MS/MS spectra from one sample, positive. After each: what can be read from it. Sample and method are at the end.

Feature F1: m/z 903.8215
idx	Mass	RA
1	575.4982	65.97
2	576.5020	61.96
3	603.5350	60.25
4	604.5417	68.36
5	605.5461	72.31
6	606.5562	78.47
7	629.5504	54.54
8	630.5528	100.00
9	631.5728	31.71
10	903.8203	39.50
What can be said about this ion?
The ion is C57H108NO6+. The selected precursor is its M+1 isotope peak. (p = 0.96). Elutes at 11.3 min.

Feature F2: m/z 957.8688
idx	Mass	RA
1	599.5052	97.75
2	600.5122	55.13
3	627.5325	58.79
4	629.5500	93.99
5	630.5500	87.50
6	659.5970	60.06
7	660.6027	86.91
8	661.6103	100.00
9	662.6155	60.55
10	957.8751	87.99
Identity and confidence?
The ion is C61H114NO6+. The selected precursor is its M+1 isotope peak. (p = 0.94). Elutes at 11.5 min.

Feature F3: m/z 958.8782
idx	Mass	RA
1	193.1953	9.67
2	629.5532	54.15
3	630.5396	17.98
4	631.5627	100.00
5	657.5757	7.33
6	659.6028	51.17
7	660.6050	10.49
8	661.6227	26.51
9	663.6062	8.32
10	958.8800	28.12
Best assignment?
The ion is C61H116NO6+. Elutes at 12.0 min.

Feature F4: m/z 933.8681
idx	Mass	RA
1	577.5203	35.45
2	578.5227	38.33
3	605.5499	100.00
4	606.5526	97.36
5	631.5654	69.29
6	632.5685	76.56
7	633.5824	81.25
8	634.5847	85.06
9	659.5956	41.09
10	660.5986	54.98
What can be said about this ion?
The ion is C59H114NO6+. The selected precursor is its M+1 isotope peak. Elutes at 11.6 min.

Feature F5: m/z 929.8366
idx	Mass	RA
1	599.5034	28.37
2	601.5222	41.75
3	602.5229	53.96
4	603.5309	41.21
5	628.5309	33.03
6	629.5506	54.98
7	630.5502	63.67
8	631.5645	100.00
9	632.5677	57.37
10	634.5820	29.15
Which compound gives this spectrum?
The ion is C59H110NO6+. The selected precursor is its M+1 isotope peak. (p = 0.92). Elutes at 11.3 min.

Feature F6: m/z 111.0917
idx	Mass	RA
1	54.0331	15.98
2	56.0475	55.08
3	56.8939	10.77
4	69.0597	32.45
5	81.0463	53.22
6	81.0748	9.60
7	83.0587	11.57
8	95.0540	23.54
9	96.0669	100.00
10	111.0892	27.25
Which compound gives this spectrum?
The ion is C6H11N2+. This scan alone may not settle the call. Much of the strong signal is not assigned to this ion. Elutes at 11.6 min.

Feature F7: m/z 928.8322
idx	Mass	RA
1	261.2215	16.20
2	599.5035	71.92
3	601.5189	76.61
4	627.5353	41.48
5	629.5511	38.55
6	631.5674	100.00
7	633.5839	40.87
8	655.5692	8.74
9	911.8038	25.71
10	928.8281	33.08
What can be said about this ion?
Best ion formula, uncertain: C59H108NO6+. Elutes at 11.1 min.

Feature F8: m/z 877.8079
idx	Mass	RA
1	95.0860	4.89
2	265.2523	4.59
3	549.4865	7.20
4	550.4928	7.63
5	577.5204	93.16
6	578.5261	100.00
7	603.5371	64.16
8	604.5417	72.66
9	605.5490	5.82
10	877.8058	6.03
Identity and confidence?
Best ion formula, uncertain: C55H106NO6+. Elutes at 10.9 min.

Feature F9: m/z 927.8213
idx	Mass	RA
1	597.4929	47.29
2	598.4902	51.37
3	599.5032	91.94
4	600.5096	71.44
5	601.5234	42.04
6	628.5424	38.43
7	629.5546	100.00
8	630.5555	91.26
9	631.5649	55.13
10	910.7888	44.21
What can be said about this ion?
The ion is C59H108NO6+. Likely class: Glycerolipids. The selected precursor is its M+1 isotope peak. (p = 0.98). Elutes at 10.9 min.

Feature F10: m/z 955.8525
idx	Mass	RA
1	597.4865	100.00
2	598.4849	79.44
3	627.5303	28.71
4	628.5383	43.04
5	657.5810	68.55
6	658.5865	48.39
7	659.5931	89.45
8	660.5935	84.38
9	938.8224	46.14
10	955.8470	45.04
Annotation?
The ion is C61H112NO6+. The selected precursor is its M+1 isotope peak. (p = 0.97). Elutes at 11.2 min.

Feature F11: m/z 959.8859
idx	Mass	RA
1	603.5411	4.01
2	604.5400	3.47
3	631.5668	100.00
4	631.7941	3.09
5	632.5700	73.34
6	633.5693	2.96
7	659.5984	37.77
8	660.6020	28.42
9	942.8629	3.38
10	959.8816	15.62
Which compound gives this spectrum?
Best ion formula, uncertain: C61H116NO6+. Elutes at 11.6 min.

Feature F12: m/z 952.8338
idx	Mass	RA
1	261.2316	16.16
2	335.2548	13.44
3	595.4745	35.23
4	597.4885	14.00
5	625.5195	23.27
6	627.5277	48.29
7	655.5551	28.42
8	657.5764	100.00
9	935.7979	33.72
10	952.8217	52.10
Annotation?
The ion is C61H110NO6+. Elutes at 11.0 min.

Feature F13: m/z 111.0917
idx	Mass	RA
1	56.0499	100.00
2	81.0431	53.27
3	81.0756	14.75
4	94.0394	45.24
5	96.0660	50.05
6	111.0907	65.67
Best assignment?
The ion is C6H11N2+. Elutes at 11.8 min.

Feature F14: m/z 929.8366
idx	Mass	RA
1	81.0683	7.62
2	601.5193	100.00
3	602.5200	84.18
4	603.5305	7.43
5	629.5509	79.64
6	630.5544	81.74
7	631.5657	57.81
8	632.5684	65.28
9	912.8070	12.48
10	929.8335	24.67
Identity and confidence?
Best ion formula, uncertain: C59H110NO6+. Elutes at 11.0 min.

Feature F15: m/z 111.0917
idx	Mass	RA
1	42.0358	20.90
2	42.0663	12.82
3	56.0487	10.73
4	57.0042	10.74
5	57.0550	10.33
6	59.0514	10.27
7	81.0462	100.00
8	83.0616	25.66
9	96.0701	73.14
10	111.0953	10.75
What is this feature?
The ion is C6H11N2+. This scan alone may not settle the call. Elutes at 10.9 min.

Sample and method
Species: Arabidopsis thaliana
Sample: method: Q-TOF positive MS/MS; genotype: transgenic line 111 (introduced gene)
Data set: Metabolomics Workbench ST000320 - GNPS - Single treatment gene impact on Arabidopsis metabolites
MassIVE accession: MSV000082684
